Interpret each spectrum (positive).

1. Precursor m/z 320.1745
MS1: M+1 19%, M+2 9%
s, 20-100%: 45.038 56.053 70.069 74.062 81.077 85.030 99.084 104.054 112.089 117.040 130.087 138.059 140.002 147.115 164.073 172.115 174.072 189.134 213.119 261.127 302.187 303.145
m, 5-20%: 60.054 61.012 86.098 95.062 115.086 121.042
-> By mass alone: 95.062 C5H7N2+, 86.098 C5H12N+, 85.030 C4H5O2+. Retention 3.8 min.

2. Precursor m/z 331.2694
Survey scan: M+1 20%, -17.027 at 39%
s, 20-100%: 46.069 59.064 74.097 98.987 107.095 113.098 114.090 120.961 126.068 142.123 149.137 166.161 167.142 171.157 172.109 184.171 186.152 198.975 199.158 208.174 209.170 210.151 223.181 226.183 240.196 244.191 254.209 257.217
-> By mass alone: 166.161 C11H20N+, 113.098 C7H13O+, 74.097 C4H12N+. Retention 3.8 min.

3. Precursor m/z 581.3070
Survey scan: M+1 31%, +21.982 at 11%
s, 20-100%: 155.011 [C3H8O5P+] 265.251 339.297
m, 5-20%: 69.070 [C5H9+] 95.089 98.986 [H4O4P+] 111.081 [C7H11O+] 165.169 247.242 [C18H31+] 317.066 409.301 [C24H41O5+] 419.260 [C21H40O6P+] 427.314 454.340 581.309 [precursor]
w, 0-5%: 81.071 83.091 97.103 109.033 121.102 127.096 128.083 135.124 149.139 163.155 174.934 209.160 213.119
-> Tentatively the lipid LPI 18:1 (C27H51O12P, [M+H-H2O]+). Another ion of the same compound would help confirm this. Confidence 0.54. Retention 3.8 min.

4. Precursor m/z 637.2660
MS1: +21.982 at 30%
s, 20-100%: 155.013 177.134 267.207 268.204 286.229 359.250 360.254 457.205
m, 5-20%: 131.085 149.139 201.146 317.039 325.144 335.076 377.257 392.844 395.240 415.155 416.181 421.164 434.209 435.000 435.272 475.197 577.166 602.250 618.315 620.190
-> Mass differences fit C6H12O6 to 457.205. Retention 3.8 min.

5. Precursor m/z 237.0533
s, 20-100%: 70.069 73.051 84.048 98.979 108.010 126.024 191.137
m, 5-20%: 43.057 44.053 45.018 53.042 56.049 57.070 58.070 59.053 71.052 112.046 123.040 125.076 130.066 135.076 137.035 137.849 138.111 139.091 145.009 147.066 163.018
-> By mass alone: 57.070 C4H9+, 56.049 C3H6N+. Retention 3.9 min.

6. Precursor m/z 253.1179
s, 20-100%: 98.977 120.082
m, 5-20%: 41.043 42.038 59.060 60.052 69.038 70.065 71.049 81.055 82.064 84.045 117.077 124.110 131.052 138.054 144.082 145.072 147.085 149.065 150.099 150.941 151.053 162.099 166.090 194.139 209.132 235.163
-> By mass alone: 120.082 C8H10N+, 84.045 C4H6NO+, 70.065 C4H8N+, 59.060 C2H7N2+. Ranked ion formulas (unconfirmed): C12H17N2O4+ 0.19. Retention 3.9 min.

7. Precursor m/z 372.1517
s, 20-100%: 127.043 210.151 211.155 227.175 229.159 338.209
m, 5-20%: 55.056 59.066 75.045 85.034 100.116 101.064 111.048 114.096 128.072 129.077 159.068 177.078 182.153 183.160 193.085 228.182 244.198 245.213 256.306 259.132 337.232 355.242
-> By mass alone: 75.045 C3H7O2+. Retention 3.9 min.

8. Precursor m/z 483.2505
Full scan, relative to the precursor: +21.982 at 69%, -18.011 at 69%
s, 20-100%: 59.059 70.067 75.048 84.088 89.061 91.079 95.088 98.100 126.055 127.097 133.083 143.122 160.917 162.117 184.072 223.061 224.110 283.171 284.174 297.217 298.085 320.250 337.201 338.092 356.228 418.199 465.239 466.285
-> By mass alone: 95.088 C7H11+, 89.061 C4H9O2+, 70.067 C4H8N+. Retention 3.9 min.

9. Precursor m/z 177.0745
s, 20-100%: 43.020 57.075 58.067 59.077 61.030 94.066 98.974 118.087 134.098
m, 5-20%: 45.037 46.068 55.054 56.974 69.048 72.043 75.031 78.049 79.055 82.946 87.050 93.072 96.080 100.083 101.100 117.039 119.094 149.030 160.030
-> By mass alone: 93.072 C7H9+, 79.055 C6H7+, 72.043 C3H6NO+, 55.054 C4H7+. Retention 3.9 min.

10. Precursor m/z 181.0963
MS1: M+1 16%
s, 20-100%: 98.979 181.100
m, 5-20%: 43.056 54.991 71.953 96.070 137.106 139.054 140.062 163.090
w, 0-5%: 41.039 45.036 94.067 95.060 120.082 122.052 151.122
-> Best ion formula, uncertain: C9H13N2O2+. The call may need more than this one scan. Some main peaks are unassigned, so the spectrum may be mixed. Retention 3.9 min.

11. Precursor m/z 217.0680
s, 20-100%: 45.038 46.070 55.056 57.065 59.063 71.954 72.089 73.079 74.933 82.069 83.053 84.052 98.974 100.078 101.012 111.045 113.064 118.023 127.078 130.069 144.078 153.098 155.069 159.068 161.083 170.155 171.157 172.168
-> By mass alone: 100.078 C5H10NO+. Retention 3.9 min.

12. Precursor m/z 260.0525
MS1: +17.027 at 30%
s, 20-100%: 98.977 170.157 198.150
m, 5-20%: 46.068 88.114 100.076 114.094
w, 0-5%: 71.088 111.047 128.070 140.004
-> Composition C8H15KNO6+; not identified further. Another ion of the same compound would help confirm this. Some main peaks are unassigned, so the spectrum may be mixed. Retention 3.9 min.

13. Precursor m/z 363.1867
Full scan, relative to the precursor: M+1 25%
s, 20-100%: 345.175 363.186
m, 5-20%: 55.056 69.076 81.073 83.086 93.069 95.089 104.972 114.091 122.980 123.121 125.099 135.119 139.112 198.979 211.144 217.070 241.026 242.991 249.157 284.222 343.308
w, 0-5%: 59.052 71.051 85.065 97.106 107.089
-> By mass alone: 135.119 C10H15+, 83.086 C6H11+, 71.051 C4H7O+. Retention 3.9 min.

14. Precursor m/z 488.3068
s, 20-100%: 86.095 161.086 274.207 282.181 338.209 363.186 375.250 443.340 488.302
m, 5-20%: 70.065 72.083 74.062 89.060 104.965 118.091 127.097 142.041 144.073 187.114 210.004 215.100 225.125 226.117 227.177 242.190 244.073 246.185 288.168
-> By mass alone: 89.060 C4H9O2+, 72.083 C4H10N+, 70.065 C4H8N+. Retention 3.9 min.

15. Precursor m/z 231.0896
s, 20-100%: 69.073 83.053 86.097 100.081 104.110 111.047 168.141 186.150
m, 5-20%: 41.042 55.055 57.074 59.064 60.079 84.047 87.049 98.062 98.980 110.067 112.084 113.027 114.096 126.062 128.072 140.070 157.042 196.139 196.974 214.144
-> By mass alone: 98.062 C5H8NO+, 86.097 C5H12N+, 55.055 C4H7+. Retention 3.9 min.

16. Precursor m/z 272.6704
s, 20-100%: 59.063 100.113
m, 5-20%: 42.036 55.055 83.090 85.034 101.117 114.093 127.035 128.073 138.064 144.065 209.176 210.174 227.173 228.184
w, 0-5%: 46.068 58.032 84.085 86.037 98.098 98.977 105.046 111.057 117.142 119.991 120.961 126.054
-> By mass alone: 55.055 C4H7+. The spectrum may be mixed. Retention 3.9 min.

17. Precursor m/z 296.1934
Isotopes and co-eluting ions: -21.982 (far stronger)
s, 20-100%: 46.071 59.050 [C3H7O+] 149.022
m, 5-20%: 57.035 [C3H5O+] 85.031 87.046 96.054 98.979 101.059 121.077 [C7H9N2+] 122.103 123.075 127.094 128.029 152.988 156.056 157.047 162.094 [C10H12NO+] 163.095 164.010 169.821 173.110 [C11H13N2+] 174.106 175.062 237.128 251.059 278.133 279.156
-> Ion C13H27N3NaO3+, likely [M+Na]+ of C13H27N3O3; structure open. Class: Carboxylic acids and derivatives. Another ion of the same compound would help confirm this. Confidence 0.75. Retention 3.9 min.

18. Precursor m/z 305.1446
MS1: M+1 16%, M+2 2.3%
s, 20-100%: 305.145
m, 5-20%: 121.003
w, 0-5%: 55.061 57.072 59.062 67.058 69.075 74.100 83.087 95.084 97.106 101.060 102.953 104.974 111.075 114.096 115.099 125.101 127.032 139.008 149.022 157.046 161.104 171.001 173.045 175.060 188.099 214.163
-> By mass alone: 83.087 C6H11+, 59.062 C2H7N2+. Retention 3.9 min.

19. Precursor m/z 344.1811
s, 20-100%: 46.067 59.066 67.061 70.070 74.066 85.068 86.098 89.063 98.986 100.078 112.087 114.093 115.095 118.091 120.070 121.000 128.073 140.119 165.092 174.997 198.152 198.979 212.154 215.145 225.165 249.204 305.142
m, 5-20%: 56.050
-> Best ion formula, uncertain: C15H26N3O6+. The call may need more than this one scan. Some main peaks are unassigned, so the spectrum may be mixed. Retention 3.9 min.

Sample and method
Sample origin: Haliotis discus hannai
Instrument: ABI Sciex 5600 TripleTOF
Run details: acclimation: 30 °C for 62 days; treatment: 31 °C acute heat for 3 hours; method: positive ion mode, HILIC; material: hepatopancreas; chromatography: HILIC; Acquity UPLC BEH Amide (100 x 2.1mm, 1.7µm); heat exposure: group H exposure to 31°C for 3hours
Dataset: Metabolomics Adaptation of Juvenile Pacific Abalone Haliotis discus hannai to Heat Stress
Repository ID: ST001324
